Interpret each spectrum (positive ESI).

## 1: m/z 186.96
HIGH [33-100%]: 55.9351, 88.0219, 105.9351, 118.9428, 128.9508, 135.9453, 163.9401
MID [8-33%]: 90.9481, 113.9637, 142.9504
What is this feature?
Likely inorganic or metal-containing ion. Retention time: 222 s.

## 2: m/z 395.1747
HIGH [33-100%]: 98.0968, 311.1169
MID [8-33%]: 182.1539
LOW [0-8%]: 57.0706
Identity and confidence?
Low-mass fragments fit 98.0968 C6H12N+. Retention time: 223 s.

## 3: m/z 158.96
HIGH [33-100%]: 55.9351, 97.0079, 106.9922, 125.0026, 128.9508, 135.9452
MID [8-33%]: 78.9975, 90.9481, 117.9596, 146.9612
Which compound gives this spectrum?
Likely inorganic or metal-containing ion. Retention time: 224 s.

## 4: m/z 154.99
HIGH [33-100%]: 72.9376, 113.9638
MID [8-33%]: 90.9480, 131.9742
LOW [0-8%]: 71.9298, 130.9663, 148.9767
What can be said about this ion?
Likely inorganic or metal-containing ion. Retention time: 224 s.

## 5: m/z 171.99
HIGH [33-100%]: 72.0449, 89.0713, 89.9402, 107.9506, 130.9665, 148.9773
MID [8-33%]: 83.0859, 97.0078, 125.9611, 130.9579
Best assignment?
Likely inorganic or metal-containing ion. Retention time: 225 s.

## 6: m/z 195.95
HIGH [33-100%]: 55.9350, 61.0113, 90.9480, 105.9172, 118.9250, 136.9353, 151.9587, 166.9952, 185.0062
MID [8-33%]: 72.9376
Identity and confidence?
Likely inorganic or metal-containing ion. Retention time: 226 s.

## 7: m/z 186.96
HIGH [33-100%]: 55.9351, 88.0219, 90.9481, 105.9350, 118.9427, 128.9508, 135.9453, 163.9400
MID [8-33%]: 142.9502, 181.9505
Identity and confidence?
Likely inorganic or metal-containing ion. Retention time: 226 s.

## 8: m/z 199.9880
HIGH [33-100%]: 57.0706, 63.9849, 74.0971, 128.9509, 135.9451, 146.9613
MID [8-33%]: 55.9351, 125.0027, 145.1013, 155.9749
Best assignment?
Reads as iron adduct ion (FeC5H8N2O3+). Retention time: 226 s.

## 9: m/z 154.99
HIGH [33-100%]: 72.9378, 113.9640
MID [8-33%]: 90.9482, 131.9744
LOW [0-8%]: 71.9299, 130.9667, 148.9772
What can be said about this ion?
Likely inorganic or metal-containing ion. Retention time: 228 s.

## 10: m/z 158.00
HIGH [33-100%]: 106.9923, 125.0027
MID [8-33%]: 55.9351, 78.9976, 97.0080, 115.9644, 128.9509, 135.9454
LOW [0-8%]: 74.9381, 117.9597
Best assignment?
Likely inorganic or metal-containing ion. Retention time: 229 s.

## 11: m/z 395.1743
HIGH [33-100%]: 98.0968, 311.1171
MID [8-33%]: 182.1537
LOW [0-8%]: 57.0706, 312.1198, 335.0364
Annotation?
Low-mass fragments fit 98.0968 C6H12N+. Retention time: 230 s.

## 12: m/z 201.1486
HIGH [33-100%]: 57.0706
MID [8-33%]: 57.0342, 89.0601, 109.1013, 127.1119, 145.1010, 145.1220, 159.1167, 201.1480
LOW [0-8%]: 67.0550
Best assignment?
Low-mass fragments fit 127.1119 C8H15O+, 109.1013 C8H13+, 89.0601 C4H9O2+, 67.0550 C5H7+, 57.0706 C4H9+, 57.0342 C3H5O+. Retention time: 230 s.

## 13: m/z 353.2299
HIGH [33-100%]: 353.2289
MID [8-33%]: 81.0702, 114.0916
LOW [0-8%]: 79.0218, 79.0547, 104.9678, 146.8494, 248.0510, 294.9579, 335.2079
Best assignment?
Low-mass fragments fit 114.0916 C6H12NO+, 81.0702 C6H9+, 79.0547 C6H7+. Retention time: 230 s.

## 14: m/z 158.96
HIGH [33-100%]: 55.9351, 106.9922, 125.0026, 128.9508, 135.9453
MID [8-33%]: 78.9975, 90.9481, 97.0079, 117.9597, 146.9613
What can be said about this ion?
Likely inorganic or metal-containing ion. Retention time: 231 s.

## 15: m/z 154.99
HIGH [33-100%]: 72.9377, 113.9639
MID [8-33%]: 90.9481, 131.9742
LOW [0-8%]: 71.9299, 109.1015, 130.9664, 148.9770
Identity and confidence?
Likely inorganic or metal-containing ion. Retention time: 231 s.

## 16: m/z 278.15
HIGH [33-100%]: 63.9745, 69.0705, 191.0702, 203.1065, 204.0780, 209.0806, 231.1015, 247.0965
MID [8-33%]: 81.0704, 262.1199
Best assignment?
Low-mass fragments fit 81.0704 C6H9+, 69.0705 C5H9+. Retention time: 231 s.

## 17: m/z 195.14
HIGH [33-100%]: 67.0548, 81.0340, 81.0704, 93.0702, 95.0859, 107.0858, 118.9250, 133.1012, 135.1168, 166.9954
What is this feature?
Low-mass fragments fit 107.0858 C8H11+, 95.0859 C7H11+, 93.0702 C7H9+, 81.0704 C6H9+, 81.0340 C5H5O+, 67.0548 C5H7+. Retention time: 233 s.

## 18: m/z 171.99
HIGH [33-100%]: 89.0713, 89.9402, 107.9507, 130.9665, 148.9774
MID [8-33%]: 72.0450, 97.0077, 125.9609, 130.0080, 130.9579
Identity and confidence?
Likely inorganic or metal-containing ion. Retention time: 233 s.

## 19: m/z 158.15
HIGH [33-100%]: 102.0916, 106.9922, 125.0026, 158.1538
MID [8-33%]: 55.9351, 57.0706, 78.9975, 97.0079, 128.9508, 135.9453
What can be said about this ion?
Unassigned. Retention time: 233 s.

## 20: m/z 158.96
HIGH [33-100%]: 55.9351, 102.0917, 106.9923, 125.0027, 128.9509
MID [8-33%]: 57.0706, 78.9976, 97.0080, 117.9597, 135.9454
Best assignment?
Reads as calcium adduct ion (CaC4H2NO2Na+). Retention time: 234 s.

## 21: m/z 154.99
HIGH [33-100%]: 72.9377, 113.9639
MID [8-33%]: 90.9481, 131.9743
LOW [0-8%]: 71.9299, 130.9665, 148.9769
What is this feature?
Likely inorganic or metal-containing ion. Retention time: 235 s.

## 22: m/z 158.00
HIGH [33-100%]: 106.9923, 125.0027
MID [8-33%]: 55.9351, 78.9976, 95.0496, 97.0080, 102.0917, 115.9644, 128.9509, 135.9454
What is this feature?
Likely inorganic or metal-containing ion. A better scan would help confirm this. Retention time: 236 s.

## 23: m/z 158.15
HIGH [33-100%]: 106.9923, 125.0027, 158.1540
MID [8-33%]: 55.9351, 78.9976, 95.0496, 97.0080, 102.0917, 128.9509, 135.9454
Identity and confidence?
Unassigned. Retention time: 236 s.

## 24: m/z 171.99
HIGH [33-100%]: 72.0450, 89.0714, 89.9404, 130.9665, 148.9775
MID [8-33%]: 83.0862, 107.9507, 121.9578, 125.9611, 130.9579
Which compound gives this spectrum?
Likely inorganic or metal-containing ion. Retention time: 236 s.

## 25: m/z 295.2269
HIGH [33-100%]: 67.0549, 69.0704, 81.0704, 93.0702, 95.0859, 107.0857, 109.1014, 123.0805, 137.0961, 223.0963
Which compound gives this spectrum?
Low-mass fragments fit 137.0961 C9H13O+, 123.0805 C8H11O+, 109.1014 C8H13+, 107.0857 C8H11+, 95.0859 C7H11+, 93.0702 C7H9+, 81.0704 C6H9+, 69.0704 C5H9+, 67.0549 C5H7+. Retention time: 237 s.

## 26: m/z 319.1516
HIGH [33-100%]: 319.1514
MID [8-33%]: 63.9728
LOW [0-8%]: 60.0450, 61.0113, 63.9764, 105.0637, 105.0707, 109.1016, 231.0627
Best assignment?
Low-mass fragments fit 109.1016 C8H13+, 105.0707 C8H9+, 60.0450 C2H6NO+. Retention time: 237 s.

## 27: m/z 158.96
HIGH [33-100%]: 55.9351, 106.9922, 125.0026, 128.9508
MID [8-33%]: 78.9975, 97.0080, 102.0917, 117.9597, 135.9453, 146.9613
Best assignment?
Reads as calcium adduct ion (CaC4H2NO2Na+). Retention time: 238 s.

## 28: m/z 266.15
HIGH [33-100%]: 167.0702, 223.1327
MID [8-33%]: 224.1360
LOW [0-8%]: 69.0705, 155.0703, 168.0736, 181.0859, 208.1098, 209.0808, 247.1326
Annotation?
Low-mass fragments fit 155.0703 C8H11O3+, 69.0705 C5H9+. Retention time: 239 s.

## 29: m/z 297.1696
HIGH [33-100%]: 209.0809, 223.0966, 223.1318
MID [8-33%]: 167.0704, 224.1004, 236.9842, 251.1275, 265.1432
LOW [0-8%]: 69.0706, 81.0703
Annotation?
Low-mass fragments fit 81.0703 C6H9+, 69.0706 C5H9+. Retention time: 240 s.

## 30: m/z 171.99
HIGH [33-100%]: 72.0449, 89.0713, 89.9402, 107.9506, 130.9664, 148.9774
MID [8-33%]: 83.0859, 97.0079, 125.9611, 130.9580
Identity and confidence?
Likely inorganic or metal-containing ion. Retention time: 240 s.

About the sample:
Species: Euphorbiaceae
Acquired on: Q-Exactive Plus
Study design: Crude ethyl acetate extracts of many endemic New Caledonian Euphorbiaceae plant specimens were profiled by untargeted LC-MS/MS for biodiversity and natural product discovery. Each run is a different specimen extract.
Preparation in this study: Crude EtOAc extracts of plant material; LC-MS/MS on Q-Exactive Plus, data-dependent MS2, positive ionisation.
Sample: material: plant crude extract; extract: ethyl acetate; method: Q-Exactive Plus, ddMS2, positive mode; setting: New Caledonia
Dataset: New Caledonian Euphorbiaceae part2
Accession: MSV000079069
